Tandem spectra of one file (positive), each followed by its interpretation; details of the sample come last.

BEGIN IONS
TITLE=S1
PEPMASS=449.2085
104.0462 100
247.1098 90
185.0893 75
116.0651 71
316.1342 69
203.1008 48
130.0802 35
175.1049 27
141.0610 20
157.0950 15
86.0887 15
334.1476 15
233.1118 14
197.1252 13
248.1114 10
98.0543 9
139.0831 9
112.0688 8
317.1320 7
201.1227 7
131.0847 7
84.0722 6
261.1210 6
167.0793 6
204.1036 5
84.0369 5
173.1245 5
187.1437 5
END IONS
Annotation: [M+H]+ of C18H32N4O7S; a weak lead is CSCCC(NC(=O)C(NC(=O)C(N)C(C)O)C(C)O)C(=O)N1CCCC1C(=O)O or something close to it. Class: Carboxylic acids and derivatives. (p = 0.57). tR 91 s.
Assigned peaks: 334.1476 C12H22N4O7+•; 247.1098 C10H19N2O3S+; 203.1008 C8H15N2O4+; 201.1227 C9H17N2O3+; 197.1252 C5H17N4O4+; 187.1437 C9H19N2O2+
Ranked candidates for C18H32N4O7S [M+H]+: CSCCC(NC(=O)C(NC(=O)C(N)C(C)O)C(C)O)C(=O)N1CCCC1C(=O)O, p=0.57; other, p=0.43

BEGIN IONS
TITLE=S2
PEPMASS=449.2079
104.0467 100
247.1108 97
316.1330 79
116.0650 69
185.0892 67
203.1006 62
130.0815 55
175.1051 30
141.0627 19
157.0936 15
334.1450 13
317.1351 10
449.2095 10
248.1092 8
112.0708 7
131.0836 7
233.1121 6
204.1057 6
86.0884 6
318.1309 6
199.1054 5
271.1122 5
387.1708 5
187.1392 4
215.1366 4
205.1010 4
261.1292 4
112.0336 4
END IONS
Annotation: [M+H]+ of C18H32N4O7S; a weak lead is CSCCC(NC(=O)C(NC(=O)C(N)C(C)O)C(C)O)C(=O)N1CCCC1C(=O)O or something close to it. Class: Carboxylic acids and derivatives. (p = 0.58). tR 92 s.
Assigned peaks: 449.2095 precursor; 387.1708 C16H27N4O5S+ loss of C2H6O2; 261.1292 C16H21OS+ loss of C2H12N4O6; 247.1108 C10H19N2O3S+; 233.1121 C9H17N2O5+; 203.1006 C8H15N2O4+
Ranked candidates for C18H32N4O7S [M+H]+: CSCCC(NC(=O)C(NC(=O)C(N)C(C)O)C(C)O)C(=O)N1CCCC1C(=O)O, p=0.58; other, p=0.42

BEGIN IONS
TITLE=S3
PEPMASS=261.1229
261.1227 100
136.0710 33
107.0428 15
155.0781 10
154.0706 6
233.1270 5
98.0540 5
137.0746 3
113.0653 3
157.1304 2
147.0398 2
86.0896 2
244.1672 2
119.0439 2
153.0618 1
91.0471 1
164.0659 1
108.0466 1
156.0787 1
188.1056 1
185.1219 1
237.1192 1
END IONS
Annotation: Best ion formula, uncertain: C14H17N2O3+. A better scan would help confirm this. tR 93 s.

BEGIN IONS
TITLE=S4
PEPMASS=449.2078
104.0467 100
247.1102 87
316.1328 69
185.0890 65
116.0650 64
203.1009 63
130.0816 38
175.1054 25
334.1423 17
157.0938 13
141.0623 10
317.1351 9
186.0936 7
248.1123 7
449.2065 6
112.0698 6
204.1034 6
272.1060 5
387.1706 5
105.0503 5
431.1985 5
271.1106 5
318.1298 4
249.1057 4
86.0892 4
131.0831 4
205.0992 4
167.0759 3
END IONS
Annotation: [M+H]+ of C18H32N4O7S; a weak lead is CSCCC(NC(=O)C(NC(=O)C(N)C(C)O)C(C)O)C(=O)N1CCCC1C(=O)O or something close to it. Class: Carboxylic acids and derivatives. (p = 0.58). tR 93 s.
Assigned peaks: 449.2065 precursor; 387.1706 C16H27N4O5S+ loss of C2H6O2; 334.1423 C13H24N3O5S+ loss of C5H9NO2; 316.1328 C13H22N3O4S+ loss of C5H11NO3; 272.1060 C11H18N3O3S+ loss of C7H15NO4; 271.1106 C12H19N2O3S+ loss of C6H14N2O4; 247.1102 C10H19N2O3S+; 203.1009 C8H15N2O4+
Ranked candidates for C18H32N4O7S [M+H]+: CSCCC(NC(=O)C(NC(=O)C(N)C(C)O)C(C)O)C(=O)N1CCCC1C(=O)O, p=0.58; other, p=0.42

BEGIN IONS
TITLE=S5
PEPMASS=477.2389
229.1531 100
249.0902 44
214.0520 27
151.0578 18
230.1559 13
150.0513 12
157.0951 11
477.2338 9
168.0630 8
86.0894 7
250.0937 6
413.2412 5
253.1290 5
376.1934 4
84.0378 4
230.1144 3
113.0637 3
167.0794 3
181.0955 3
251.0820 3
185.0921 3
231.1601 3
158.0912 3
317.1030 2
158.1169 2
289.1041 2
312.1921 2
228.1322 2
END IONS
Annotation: C20H37N4O7S+; most likely C20H36N4O7S as [M+H]+. No structure assigned. Class: Polypeptides. (p = 0.89). tR 95 s.
Assigned peaks: 477.2338 precursor; 229.1531 C11H21N2O3+; 214.0520 C9H12NO3S+; 151.0578 C9H11S+; 150.0513 C3H8N3O4+
Ranked candidates for C20H36N4O7S [M+H]+: CCC(C)C(NC(=O)C1CCCN1C(=O)C(CCS(C)=O)NC(=O)C(N)C(C)O)C(=O)O (in silico), p=0.08; CC(C)CC(NC(=O)C1CCCN1C(=O)C(CCS(C)=O)NC(=O)C(N)C(C)O)C(=O)O (in silico), p=0.03; other, p=0.89

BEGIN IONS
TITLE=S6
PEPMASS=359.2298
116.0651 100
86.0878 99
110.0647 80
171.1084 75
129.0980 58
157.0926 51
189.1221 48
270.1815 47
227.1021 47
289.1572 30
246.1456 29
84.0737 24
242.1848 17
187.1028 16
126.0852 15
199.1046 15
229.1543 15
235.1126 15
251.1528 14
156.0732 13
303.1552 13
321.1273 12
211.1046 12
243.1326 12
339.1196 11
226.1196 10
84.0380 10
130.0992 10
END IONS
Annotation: Best ion formula, uncertain: C16H31N4O5+. The call may need more than this one scan. tR 95 s.

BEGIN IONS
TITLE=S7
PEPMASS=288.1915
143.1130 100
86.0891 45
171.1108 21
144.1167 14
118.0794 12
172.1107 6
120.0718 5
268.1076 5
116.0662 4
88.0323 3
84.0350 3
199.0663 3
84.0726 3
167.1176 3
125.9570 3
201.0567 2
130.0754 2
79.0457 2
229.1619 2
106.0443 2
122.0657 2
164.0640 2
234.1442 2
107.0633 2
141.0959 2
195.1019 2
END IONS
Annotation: C13H26N3O4+; most likely C13H25N3O4 as [M+H]+. No structure assigned. Some main peaks are unassigned, so the spectrum may be mixed. tR 97 s.

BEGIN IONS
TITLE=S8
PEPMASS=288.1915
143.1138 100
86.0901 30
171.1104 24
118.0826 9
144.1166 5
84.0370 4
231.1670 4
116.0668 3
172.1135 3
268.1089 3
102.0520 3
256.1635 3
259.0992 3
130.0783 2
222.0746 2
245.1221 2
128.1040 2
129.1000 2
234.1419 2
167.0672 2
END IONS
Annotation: C13H26N3O4+; most likely C13H25N3O4 as [M+H]+. No structure assigned. Some main peaks are unassigned, so the spectrum may be mixed. tR 98 s.

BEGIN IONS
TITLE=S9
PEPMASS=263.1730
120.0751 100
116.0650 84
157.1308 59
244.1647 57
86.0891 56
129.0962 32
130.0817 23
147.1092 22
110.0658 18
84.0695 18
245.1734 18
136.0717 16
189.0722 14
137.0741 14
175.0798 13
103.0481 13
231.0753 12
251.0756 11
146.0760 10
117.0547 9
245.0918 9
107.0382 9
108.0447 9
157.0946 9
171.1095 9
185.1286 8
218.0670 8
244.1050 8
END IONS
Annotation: No confident formula. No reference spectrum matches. tR 98 s.

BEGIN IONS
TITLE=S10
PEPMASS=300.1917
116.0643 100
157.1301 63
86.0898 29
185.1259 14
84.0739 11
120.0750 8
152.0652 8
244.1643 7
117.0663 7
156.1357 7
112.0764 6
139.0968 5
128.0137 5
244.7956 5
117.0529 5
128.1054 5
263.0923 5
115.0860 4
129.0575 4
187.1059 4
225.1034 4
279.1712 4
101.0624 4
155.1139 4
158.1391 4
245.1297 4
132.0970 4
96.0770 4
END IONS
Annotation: Best ion formula, uncertain: C14H26N3O4+. A better scan would help confirm this. Some main peaks are unassigned, so the spectrum may be mixed. tR 99 s.

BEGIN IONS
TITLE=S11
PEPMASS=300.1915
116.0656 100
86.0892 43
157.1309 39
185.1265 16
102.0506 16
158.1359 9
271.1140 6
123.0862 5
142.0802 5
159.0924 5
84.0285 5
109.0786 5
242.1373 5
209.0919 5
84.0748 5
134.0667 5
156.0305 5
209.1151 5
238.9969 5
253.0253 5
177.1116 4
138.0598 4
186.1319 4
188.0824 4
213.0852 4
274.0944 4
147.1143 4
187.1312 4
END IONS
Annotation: C14H26N3O4+; most likely C14H25N3O4 as [M+H]+. No structure assigned. Some main peaks are unassigned, so the spectrum may be mixed. tR 100 s.

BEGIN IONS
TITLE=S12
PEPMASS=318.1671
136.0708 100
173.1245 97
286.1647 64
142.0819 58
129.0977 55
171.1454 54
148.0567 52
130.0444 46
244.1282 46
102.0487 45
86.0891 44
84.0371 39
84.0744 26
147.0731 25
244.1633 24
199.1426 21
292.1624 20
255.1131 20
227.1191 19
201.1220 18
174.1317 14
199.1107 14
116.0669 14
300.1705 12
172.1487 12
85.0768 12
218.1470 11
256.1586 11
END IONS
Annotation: Best ion formula, uncertain: C13H24N3O6+. A better scan would help confirm this. Some main peaks are unassigned, so the spectrum may be mixed. tR 100 s.

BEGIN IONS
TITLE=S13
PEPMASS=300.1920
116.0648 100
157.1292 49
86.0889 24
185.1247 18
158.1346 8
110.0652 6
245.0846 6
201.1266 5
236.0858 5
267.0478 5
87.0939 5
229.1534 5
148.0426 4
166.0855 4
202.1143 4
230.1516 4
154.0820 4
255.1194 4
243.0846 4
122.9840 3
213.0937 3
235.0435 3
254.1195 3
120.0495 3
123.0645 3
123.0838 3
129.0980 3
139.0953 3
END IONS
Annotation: Best ion formula, uncertain: C14H26N3O4+. A better scan would help confirm this. Some main peaks are unassigned, so the spectrum may be mixed. tR 101 s.

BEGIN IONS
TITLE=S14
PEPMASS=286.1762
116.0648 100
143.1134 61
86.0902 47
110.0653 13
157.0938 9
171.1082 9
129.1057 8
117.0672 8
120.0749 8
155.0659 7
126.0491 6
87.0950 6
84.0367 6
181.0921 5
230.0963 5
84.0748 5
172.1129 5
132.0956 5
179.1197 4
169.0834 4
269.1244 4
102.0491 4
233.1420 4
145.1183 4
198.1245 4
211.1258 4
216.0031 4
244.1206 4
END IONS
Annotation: Best ion formula, uncertain: C13H24N3O4+. Some main peaks are unassigned, so the spectrum may be mixed. tR 103 s.

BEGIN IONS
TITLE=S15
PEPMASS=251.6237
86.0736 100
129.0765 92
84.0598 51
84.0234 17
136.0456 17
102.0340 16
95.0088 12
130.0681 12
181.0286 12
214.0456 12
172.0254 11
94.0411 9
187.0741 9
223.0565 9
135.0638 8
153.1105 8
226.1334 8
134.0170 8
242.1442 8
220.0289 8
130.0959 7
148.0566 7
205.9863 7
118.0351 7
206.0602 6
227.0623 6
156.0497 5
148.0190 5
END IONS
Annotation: No confident formula. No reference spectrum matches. tR 119 s.

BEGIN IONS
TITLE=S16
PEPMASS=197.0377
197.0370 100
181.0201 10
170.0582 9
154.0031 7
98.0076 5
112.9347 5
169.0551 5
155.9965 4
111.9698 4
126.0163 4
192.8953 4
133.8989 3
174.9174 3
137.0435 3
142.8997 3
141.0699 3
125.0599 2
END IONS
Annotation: No confident formula. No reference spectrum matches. tR 209 s.

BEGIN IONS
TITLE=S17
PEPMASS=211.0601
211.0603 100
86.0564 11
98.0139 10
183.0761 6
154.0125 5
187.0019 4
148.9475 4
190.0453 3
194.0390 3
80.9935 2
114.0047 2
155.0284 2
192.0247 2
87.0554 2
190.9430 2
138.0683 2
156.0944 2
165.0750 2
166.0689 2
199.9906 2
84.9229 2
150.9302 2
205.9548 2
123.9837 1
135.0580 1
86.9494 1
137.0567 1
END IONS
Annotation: Small ions: 87.0554 C3H7N2O+. No confident formula. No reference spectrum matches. tR 260 s.

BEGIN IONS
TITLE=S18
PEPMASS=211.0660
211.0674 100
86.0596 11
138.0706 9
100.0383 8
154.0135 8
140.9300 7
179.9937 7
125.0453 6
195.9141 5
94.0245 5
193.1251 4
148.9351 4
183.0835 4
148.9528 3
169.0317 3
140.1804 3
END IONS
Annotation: No confident formula. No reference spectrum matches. tR 285 s.

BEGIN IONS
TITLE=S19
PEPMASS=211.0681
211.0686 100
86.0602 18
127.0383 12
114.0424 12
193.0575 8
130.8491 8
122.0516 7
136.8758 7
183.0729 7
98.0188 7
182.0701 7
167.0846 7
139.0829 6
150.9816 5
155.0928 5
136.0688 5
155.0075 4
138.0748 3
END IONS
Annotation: Losses from the precursor: H2O to 193.0575, CO to 183.0729. Small ions: 86.0602 C4H8NO+. No confident formula. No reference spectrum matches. tR 293 s.

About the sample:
Study organism: Homo sapiens
Mass spectrometer: maXis
Medium: tryptic soy broth
Material: culture supernatant
Method: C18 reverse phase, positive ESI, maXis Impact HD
Extract: SPE, 100% methanol elution
Strain: Campylobacter coli JV20
Setting: aerobic
Study: HMP cultures full set
MassIVE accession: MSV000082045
